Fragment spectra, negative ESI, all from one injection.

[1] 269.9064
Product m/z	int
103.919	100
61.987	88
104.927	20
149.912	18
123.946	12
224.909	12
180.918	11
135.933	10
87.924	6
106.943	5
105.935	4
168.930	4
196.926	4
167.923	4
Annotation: Reads as inorganic or metal-containing ion. Retention 2.7 min. Energy setting: 30.

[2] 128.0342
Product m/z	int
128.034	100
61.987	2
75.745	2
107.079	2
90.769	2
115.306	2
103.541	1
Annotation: Composition C5H6NO3-; not identified further. This scan alone may not settle the call. Retention 2.7 min. Energy setting: 30.

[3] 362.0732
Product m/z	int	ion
175.024	100	C6H7O6-
115.003	26	C4H3O4-
244.046	17
72.992	17	C2HO3-
84.008	7	C3H2NO2-
144.029	6	C5H6NO4-
71.012	6	C3H3O2-
87.008	5	C3H3O3-
139.002	4
135.029	3
99.007	3
59.012	3
212.020	3
125.024	2
Annotation: Tentative composition C13H16NO11-. Retention 2.7 min. Energy setting: 30.

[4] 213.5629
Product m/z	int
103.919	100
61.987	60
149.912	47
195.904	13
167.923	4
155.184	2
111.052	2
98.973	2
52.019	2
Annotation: Reads as inorganic or metal-containing ion. Retention 2.7 min. Energy setting: 30.

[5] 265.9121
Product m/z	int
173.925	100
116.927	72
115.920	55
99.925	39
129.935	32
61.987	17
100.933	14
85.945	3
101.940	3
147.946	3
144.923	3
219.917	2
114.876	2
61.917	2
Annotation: Reads as inorganic or metal-containing ion. Retention 2.7 min. Energy setting: 30.

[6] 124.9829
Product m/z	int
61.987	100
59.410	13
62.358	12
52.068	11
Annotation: Reads as inorganic or metal-containing ion. This scan alone may not settle the call. Retention 2.7 min. Energy setting: 30.

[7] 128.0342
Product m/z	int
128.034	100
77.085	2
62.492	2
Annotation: Composition C5H6NO3-; not identified further. This scan alone may not settle the call. Retention 2.7 min. Energy setting: 30.

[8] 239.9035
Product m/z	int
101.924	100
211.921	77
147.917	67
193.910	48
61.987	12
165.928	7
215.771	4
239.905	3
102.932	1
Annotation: Reads as inorganic or metal-containing ion. Retention 2.7 min. Energy setting: 30.

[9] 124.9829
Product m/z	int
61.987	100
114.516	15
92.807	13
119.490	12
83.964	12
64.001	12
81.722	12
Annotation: Reads as inorganic or metal-containing ion. This scan alone may not settle the call. Retention 2.8 min. Energy setting: 30.

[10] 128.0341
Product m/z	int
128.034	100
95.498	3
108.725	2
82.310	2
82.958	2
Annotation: Tentative composition C5H6NO3-. This scan alone may not settle the call. Retention 2.8 min. Energy setting: 30.

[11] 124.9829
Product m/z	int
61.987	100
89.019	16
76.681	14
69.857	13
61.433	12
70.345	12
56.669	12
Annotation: Reads as inorganic or metal-containing ion. This scan alone may not settle the call. Retention 2.8 min. Energy setting: 30.

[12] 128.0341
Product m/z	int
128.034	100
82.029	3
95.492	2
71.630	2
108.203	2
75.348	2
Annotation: Tentative composition C5H6NO3-. This scan alone may not settle the call. Retention 2.8 min. Energy setting: 30.

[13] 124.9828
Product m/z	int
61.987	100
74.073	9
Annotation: Reads as inorganic or metal-containing ion. This scan alone may not settle the call. Retention 2.9 min. Energy setting: 30.

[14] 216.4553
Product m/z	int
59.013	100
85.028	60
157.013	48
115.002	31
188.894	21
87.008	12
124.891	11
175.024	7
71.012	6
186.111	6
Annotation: Unassigned. Retention 2.9 min. Energy setting: 30.

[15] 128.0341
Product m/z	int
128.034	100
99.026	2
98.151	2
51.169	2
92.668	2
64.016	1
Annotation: Tentative composition C5H6NO3-. This scan alone may not settle the call. Retention 2.9 min. Energy setting: 30.

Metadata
Organism or sample type: Arabidopsis thaliana
Acquired on: Thermo Q Exactive HF hybrid Orbitrap
Preparation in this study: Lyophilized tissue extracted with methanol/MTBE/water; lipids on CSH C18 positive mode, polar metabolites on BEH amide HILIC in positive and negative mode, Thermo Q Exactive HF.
Method: HILIC amide, negative mode
Material: plant tissue
Data set: Arabidopsis Nit1 knockout metabolomics
